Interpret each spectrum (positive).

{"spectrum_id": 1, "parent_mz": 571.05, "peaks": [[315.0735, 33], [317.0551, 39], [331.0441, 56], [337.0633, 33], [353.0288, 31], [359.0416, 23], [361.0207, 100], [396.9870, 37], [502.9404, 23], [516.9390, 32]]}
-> Reads as inorganic or metal-containing ion. This scan alone may not settle the call. It comes off at 1.8 min.

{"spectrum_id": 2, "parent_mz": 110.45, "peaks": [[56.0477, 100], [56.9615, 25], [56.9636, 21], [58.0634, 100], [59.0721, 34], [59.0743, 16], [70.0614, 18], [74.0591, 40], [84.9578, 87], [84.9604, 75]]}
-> Reads as inorganic or metal-containing ion. This scan alone may not settle the call. It comes off at 1.8 min.

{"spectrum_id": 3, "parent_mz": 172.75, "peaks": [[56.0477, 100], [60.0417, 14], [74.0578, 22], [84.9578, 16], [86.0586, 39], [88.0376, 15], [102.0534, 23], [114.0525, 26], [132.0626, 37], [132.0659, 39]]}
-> Reads as inorganic or metal-containing ion. This scan alone may not settle the call. It comes off at 1.8 min.

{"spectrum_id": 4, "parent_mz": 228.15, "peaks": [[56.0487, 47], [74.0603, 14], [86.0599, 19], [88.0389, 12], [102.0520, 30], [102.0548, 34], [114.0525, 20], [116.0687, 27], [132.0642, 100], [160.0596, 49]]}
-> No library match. No confident formula. It comes off at 1.8 min.

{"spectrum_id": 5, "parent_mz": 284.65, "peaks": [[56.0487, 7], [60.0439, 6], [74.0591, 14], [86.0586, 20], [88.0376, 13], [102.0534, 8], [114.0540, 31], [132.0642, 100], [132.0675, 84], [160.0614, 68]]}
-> Reads as inorganic or metal-containing ion. This scan alone may not settle the call. It comes off at 1.8 min.

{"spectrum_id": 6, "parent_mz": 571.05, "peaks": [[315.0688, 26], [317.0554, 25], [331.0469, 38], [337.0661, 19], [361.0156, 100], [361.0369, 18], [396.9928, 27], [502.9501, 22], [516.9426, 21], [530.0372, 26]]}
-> Reads as inorganic or metal-containing ion. This scan alone may not settle the call. It comes off at 1.8 min.

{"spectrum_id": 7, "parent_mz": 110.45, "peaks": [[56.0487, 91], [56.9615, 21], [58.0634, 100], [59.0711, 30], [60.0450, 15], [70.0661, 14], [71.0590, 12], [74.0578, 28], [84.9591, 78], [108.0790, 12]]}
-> Reads as inorganic or metal-containing ion. This scan alone may not settle the call. It comes off at 1.8 min.

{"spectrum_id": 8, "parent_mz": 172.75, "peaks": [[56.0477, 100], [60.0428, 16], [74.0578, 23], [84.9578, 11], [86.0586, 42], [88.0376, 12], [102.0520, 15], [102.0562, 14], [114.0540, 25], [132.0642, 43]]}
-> Reads as inorganic or metal-containing ion. This scan alone may not settle the call. It comes off at 1.8 min.

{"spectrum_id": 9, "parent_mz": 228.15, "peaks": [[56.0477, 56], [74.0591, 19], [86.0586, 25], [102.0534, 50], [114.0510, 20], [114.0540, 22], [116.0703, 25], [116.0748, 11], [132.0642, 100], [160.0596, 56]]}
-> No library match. No confident formula. It comes off at 1.8 min.

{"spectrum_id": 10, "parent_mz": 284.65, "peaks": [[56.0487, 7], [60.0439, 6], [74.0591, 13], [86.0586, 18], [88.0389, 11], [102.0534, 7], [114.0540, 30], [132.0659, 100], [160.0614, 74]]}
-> Reads as inorganic or metal-containing ion. This scan alone may not settle the call. It comes off at 1.8 min.

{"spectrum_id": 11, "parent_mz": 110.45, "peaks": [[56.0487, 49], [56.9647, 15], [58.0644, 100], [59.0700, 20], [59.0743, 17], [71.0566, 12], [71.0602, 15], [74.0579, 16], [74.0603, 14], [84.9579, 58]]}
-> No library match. No confident formula. It comes off at 1.8 min.

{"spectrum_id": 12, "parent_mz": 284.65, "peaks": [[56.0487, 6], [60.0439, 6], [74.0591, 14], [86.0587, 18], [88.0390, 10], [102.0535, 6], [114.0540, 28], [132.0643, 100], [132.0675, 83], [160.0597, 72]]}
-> Reads as inorganic or metal-containing ion. This scan alone may not settle the call. It comes off at 1.8 min.

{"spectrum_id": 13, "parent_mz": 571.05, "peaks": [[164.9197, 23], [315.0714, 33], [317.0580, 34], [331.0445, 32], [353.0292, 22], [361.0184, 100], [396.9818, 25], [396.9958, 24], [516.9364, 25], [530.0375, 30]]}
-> Reads as inorganic or metal-containing ion. This scan alone may not settle the call. It comes off at 1.8 min.

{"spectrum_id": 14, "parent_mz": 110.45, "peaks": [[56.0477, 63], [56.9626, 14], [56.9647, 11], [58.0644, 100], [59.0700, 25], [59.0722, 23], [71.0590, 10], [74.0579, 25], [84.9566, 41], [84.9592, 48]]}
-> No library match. No confident formula. It comes off at 1.8 min.

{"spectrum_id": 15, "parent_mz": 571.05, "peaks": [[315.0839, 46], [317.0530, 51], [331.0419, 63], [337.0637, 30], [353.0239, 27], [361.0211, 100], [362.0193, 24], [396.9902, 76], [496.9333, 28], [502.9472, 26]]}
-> Reads as inorganic or metal-containing ion. This scan alone may not settle the call. It comes off at 1.9 min.

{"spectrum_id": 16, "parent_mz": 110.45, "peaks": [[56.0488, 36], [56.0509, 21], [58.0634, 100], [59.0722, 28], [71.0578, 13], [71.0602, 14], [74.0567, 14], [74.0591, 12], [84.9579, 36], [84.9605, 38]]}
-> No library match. No confident formula. It comes off at 1.9 min.

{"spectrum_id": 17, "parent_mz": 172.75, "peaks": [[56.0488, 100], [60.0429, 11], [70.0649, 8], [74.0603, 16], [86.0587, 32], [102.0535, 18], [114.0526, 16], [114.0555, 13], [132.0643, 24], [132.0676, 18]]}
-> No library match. No confident formula. It comes off at 1.9 min.

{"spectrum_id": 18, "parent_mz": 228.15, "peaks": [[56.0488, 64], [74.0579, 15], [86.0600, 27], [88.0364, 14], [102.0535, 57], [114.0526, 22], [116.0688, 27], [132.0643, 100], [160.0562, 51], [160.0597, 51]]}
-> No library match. No confident formula. It comes off at 1.9 min.

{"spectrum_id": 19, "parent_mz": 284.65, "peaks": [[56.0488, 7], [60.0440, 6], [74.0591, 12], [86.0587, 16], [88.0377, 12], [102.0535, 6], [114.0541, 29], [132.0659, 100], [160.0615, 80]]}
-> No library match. No confident formula. It comes off at 1.9 min.

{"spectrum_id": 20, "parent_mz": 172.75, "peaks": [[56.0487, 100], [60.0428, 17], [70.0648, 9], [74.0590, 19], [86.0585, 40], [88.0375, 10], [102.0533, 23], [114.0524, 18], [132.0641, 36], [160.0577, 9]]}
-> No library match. No confident formula. It comes off at 1.9 min.

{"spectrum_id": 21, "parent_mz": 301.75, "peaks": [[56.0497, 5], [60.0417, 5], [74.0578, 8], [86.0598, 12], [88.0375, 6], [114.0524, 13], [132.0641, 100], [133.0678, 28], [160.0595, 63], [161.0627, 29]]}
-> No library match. No confident formula. Fragments with one fitting formula: 86.0598 C4H8NO+, 56.0497 C3H6N+. It comes off at 1.9 min.

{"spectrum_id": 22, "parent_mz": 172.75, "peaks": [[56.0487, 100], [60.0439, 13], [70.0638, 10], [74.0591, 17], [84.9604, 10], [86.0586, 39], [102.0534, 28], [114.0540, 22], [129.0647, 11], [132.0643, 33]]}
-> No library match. No confident formula. It comes off at 1.9 min.

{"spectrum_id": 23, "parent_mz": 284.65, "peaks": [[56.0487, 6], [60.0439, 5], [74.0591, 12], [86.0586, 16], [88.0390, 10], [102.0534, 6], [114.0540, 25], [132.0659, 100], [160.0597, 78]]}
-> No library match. No confident formula. It comes off at 1.9 min.

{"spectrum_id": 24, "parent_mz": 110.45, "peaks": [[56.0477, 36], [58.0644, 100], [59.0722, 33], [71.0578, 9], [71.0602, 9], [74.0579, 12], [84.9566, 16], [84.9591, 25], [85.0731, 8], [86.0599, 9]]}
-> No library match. No confident formula. It comes off at 1.9 min.

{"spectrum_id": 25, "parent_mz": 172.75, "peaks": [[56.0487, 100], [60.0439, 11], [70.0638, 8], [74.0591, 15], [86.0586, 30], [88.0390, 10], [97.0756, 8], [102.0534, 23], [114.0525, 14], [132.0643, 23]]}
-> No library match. No confident formula. It comes off at 1.9 min.

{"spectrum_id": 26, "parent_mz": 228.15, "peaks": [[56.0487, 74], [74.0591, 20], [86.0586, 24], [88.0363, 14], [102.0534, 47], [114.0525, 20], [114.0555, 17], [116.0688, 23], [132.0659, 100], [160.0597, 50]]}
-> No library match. No confident formula. It comes off at 1.9 min.

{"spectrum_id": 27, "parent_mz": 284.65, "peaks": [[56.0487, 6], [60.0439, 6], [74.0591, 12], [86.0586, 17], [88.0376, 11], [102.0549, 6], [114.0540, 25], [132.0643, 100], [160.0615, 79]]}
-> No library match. No confident formula. It comes off at 1.9 min.

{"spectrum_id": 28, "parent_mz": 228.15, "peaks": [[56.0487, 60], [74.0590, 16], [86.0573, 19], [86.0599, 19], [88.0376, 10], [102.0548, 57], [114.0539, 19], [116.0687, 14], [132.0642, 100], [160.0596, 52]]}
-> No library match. No confident formula. It comes off at 2.0 min.

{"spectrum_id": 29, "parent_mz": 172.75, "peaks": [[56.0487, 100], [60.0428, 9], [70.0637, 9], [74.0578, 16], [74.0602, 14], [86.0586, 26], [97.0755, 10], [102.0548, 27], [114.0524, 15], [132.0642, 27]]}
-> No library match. No confident formula. It comes off at 2.0 min.

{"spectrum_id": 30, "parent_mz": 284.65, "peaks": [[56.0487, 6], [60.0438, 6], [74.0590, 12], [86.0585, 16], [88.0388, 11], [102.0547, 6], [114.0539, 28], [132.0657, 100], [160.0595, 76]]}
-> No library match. No confident formula. It comes off at 2.0 min.

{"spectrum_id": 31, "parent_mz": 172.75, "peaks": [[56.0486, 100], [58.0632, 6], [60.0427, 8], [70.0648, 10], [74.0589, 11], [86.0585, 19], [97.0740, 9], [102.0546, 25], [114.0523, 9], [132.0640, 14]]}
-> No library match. No confident formula. It comes off at 2.0 min.

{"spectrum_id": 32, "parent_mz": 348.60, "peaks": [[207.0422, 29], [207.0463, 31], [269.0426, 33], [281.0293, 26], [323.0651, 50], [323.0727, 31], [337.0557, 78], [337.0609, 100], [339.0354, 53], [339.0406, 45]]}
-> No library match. No confident formula. It comes off at 2.0 min.

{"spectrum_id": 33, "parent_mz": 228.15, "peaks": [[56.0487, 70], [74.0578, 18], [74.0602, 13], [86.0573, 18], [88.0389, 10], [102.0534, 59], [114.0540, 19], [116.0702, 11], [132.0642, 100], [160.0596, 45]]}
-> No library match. No confident formula. It comes off at 2.1 min.

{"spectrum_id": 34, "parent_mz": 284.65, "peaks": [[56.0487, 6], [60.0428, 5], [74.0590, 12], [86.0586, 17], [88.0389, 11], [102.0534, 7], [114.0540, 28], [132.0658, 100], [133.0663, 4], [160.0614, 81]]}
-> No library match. No confident formula. It comes off at 2.1 min.

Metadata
Study organism: Water
Method: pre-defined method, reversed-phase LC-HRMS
Material: drinking water passive sampler extract
Accession: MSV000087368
